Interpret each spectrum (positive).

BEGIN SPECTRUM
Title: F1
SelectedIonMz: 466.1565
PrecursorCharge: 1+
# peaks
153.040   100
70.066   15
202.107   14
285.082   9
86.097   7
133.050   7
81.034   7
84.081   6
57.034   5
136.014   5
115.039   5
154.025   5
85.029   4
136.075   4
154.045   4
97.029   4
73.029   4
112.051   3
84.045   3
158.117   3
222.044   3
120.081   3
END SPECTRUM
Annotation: Low-mass fragments fit 86.097 C5H12N+, 84.081 C5H10N+, 81.034 C5H5O+, 70.066 C4H8N+, 57.034 C3H5O+. No formula scored well. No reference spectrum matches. Eluted at 28 s.

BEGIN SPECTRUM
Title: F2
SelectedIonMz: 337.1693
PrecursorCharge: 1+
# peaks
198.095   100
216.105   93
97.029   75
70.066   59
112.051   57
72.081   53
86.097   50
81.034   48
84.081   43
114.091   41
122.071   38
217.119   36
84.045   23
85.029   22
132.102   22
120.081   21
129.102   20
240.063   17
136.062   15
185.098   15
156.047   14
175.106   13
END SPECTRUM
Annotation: Low-mass fragments fit 122.071 C6H8N3+, 120.081 C8H10N+, 86.097 C5H12N+, 85.029 C4H5O2+, 84.081 C5H10N+, 84.045 C4H6NO+, 81.034 C5H5O+, 72.081 C4H10N+, 70.066 C4H8N+. Formula candidates: C16H25N4O2S+, score 0.09. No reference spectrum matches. Eluted at 29 s.

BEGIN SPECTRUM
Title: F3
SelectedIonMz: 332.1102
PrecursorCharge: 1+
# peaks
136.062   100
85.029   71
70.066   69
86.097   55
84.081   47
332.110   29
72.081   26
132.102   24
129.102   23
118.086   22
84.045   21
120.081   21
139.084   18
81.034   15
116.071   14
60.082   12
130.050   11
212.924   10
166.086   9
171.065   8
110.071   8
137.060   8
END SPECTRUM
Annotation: Low-mass fragments fit 130.050 C5H8NO3+, 120.081 C8H10N+, 118.086 C5H12NO2+, 116.071 C5H10NO2+, 110.071 C5H8N3+, 86.097 C5H12N+, 85.029 C4H5O2+, 84.081 C5H10N+, 84.045 C4H6NO+, 81.034 C5H5O+, 72.081 C4H10N+, 70.066 C4H8N+, 60.082 C3H10N+. No formula scored well. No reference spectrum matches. Eluted at 29 s.

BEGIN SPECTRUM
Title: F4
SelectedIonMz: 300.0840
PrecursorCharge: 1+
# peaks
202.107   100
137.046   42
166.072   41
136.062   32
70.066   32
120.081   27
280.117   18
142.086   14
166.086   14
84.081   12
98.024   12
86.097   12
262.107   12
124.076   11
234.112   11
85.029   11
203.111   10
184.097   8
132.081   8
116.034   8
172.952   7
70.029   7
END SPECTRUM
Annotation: Likely Phosphopantothenic acid, CC(C)(COP(=O)(O)O)C(O)C(=O)NCCC(=O)O (C9H18NO8P, [M+H]+). Confidence 0.72. Eluted at 29 s.
Possible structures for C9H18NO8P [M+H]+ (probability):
72% Phosphopantothenic acid, CC(C)(COP(=O)(O)O)C(O)C(=O)NCCC(=O)O
4% CC(C)(CO)C(O)C(=O)NCCC(=O)OP(=O)(O)O
24% other
Assigned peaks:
70.029 C3H4NO+
70.066 C4H8N+
84.081 C5H10N+
85.029 C4H5O2+
86.097 C5H12N+
98.024 C4H4NO2+
116.034 C4H6NO3+ (loss of C5H13O5P)
120.081 C8H10N+ (loss of CH9O8P)
124.076 C7H10NO+ (loss of C2H9O7P)
132.081 C9H10N+ (loss of H9O8P)
136.062 C4H10NO4+ (loss of C5H9O4P)
137.046 C4H9O5+ (loss of C5H10NO3P)
142.086 C7H12NO2+ (loss of C2H7O6P)
166.072 C5H12NO5+ (loss of C4H7O3P)
202.107 C9H16NO4+ (loss of H3PO4)

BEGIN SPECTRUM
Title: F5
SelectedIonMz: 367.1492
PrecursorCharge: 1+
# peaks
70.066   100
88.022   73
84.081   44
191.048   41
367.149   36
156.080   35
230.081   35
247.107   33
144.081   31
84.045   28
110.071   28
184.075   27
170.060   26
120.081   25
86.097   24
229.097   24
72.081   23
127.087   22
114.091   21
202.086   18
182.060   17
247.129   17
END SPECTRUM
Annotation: Tentative composition C17H23N2O7+. This scan alone may not settle the call. Confidence 0.80. Eluted at 30 s.
Assigned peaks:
70.066 C4H8N+
72.081 C4H10N+
84.045 C4H6NO+
84.081 C5H10N+
86.097 C5H12N+
114.091 C6H12NO+
120.081 C8H10N+
127.087 C6H11N2O+
144.081 C10H10N+
156.080 C11H10N+
170.060 C11H8NO+ (loss of C6H15NO6)
182.060 C12H8NO+ (loss of C5H15NO6)
184.075 C12H10NO+ (loss of C5H13NO6)
202.086 C12H12NO2+ (loss of C5H11NO5)
229.097 C13H13N2O2+ (loss of C4H10O5)
230.081 C13H12NO3+ (loss of C4H11NO4)
247.107 C13H15N2O3+ (loss of C4H8O4)
247.129 C10H19N2O5+ (loss of C7H4O2)
367.149 C17H23N2O7+ (precursor)

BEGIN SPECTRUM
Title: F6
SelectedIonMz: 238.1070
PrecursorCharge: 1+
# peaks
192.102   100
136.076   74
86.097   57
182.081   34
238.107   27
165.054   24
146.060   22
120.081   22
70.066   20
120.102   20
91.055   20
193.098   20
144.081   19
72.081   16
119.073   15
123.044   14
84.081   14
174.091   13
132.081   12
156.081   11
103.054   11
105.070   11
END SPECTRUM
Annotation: [M+H]+ of C12H15NO4; best candidate, uncertain: 3-(4-hydroxyphenyl)-2-(propanoylamino)propanoic acid, CCC(=O)NC(Cc1ccc(O)cc1)C(=O)O. Class: Carboxylic acids and derivatives. Confidence 0.54. Eluted at 30 s.
Possible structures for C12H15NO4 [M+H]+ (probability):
54% 3-(4-hydroxyphenyl)-2-(propanoylamino)propanoic acid, CCC(=O)NC(Cc1ccc(O)cc1)C(=O)O
46% other
Assigned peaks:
70.066 C4H8N+ (loss of C8H8O4)
72.081 C4H10N+ (loss of C8H6O4)
84.081 C5H10N+ (loss of C7H6O4)
86.097 C5H12N+ (loss of C7H4O4)
91.055 C7H7+ (loss of C5H9NO4)
103.054 C8H7+ (loss of C4H9NO4)
105.070 C8H9+ (loss of C4H7NO4)
119.073 C8H9N+•
120.081 C8H10N+ (loss of C4H6O4)
123.044 C7H7O2+ (loss of C5H9NO2)
132.081 C9H10N+ (loss of C3H6O4)
136.076 C8H10NO+ (loss of C4H6O3)
144.081 C10H10N+ (loss of C2H6O4)
146.060 C9H8NO+ (loss of C3H8O3)
156.081 C11H10N+ (loss of CH6O4)
165.054 C9H9O3+ (loss of C3H7NO)
174.091 C11H12NO+ (loss of CH2O2 + H2O)
182.081 C9H12NO3+ (loss of C3H4O)
192.102 C11H14NO2+ (loss of CH2O2)
238.107 C12H16NO4+ (precursor)

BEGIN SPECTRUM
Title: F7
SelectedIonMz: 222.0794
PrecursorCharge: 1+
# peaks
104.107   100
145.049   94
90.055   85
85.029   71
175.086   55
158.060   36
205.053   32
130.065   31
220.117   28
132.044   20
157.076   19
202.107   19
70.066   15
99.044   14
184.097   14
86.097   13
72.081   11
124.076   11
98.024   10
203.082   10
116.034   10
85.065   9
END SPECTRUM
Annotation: Tentative composition C8H16NO4S+. The call may need more than this one scan. Confidence 0.82. Eluted at 31 s.
Assigned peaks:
85.029 C4H5O2+ (loss of C4H11NO2S)
85.065 C5H9O+ (loss of C3H7NO3S)
99.044 C5H7O2+ (loss of C3H9NO2S)
145.049 C6H9O4+ (loss of C2H7NS)
205.053 C8H13O4S+ (loss of NH3)

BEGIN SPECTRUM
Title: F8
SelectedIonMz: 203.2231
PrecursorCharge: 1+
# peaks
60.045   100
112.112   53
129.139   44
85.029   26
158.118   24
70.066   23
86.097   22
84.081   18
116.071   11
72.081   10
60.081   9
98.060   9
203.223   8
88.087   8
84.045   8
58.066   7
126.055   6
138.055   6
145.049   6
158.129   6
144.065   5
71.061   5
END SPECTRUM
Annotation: Tentative composition C10H27N4+. Some main peaks are unassigned, so the spectrum may be mixed. Eluted at 32 s.

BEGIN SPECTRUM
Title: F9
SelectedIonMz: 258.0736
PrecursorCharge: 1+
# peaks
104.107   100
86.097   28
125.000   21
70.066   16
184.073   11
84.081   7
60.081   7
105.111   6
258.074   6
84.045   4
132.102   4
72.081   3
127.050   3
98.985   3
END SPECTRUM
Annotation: Tentative composition C12H13NNaO4+. This ion alone may not settle the call. Eluted at 35 s.

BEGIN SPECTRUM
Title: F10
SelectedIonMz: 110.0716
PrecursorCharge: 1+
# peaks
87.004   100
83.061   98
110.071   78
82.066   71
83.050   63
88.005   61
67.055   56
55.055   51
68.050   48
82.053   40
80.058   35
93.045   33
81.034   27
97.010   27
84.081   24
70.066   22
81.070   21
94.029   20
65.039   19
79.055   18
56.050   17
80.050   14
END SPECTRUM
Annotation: Likely formula C5H7N3 ([M+H]+, ion C5H8N3+). Eluted at 37 s.

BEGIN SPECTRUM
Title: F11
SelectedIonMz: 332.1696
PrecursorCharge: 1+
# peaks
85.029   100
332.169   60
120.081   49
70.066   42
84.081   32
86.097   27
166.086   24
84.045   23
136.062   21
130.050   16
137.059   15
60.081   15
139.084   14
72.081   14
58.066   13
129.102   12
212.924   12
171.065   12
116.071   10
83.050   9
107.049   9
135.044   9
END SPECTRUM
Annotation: A weak lead: CAR 8:2;O3, C15H25NO7, [M+H]+. Confidence 0.54. Eluted at 37 s.
Assigned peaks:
58.066 C3H8N+
60.081 C3H10N+
70.066 C4H8N+
72.081 C4H10N+
83.050 C5H7O+
84.045 C4H6NO+
84.081 C5H10N+
85.029 C4H5O2+
86.097 C5H12N+
107.049 C7H7O+
116.071 C5H10NO2+
120.081 C8H10N+
130.050 C5H8NO3+
135.044 C8H7O2+ (loss of C7H19NO5)
136.062 C4H10NO4+ (loss of C11H16O3)
137.059 C8H9O2+ (loss of C7H17NO5)
166.086 C9H12NO2+ (loss of C6H14O5)
171.065 C8H11O4+ (loss of C7H15NO3)
332.169 C15H26NO7+ (precursor)

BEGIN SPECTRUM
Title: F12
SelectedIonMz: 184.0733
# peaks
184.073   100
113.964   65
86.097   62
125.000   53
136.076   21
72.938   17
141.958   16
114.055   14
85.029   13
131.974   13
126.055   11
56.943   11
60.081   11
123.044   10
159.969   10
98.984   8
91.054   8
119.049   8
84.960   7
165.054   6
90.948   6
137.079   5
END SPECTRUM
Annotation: Ion formula C5H15NO4P+; adduct and structure open. Eluted at 40 s.

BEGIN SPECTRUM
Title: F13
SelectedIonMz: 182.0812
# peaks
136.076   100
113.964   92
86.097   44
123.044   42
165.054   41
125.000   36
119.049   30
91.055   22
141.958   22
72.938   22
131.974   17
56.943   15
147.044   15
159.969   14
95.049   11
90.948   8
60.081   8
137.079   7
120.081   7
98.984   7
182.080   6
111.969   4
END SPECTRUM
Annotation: Likely Tyrosine, NC(Cc1ccc(O)cc1)C(=O)O (C9H11NO3, [M+H]+). Eluted at 40 s.

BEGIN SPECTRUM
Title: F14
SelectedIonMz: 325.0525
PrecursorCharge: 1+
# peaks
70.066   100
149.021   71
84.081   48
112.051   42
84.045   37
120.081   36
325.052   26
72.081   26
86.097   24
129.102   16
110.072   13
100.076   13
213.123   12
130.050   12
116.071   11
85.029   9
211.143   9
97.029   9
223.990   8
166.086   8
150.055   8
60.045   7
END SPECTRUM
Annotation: Precursor loses C6H8O6 to 149.021. Low-mass fragments fit 130.050 C5H8NO3+, 120.081 C8H10N+, 116.071 C5H10NO2+, 86.097 C5H12N+, 85.029 C4H5O2+, 84.081 C5H10N+, 84.045 C4H6NO+, 72.081 C4H10N+, 70.066 C4H8N+, 60.045 C2H6NO+. No formula scored well. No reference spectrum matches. Eluted at 43 s.

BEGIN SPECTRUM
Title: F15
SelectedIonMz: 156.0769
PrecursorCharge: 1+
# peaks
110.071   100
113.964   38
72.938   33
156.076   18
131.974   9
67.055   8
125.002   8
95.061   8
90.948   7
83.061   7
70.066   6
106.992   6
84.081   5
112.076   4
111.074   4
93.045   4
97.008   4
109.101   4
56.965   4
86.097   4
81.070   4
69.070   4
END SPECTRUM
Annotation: [M+H]+ of C6H9N3O2; best candidate, uncertain: histidine, NC(Cc1c[nH]cn1)C(=O)O. Class: Carboxylic acids and derivatives. Confidence 0.62. Eluted at 47 s.
Possible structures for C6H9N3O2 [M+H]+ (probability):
62% histidine, NC(Cc1c[nH]cn1)C(=O)O
38% other
Assigned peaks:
67.055 C5H7+ (loss of CH3N3O2)
70.066 C4H8N+ (loss of C2H2N2O2)
83.061 C4H7N2+ (loss of C2H3NO2)
84.081 C5H10N+ (loss of CN2O2)
93.045 C5H5N2+ (loss of CH5NO2)
95.061 C5H7N2+ (loss of CH3NO2)
110.071 C5H8N3+ (loss of CH2O2)
156.076 C6H10N3O2+ (precursor)

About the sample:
Organism: Mus musculus
Mass spectrometer: Q Exactive Plus
Time: 17 days after infection
Material: liver
Method: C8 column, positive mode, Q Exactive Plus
Strain: C3H/HeJ
Health: acute Chagas disease
Treatment: infected, vehicle (water)
Study: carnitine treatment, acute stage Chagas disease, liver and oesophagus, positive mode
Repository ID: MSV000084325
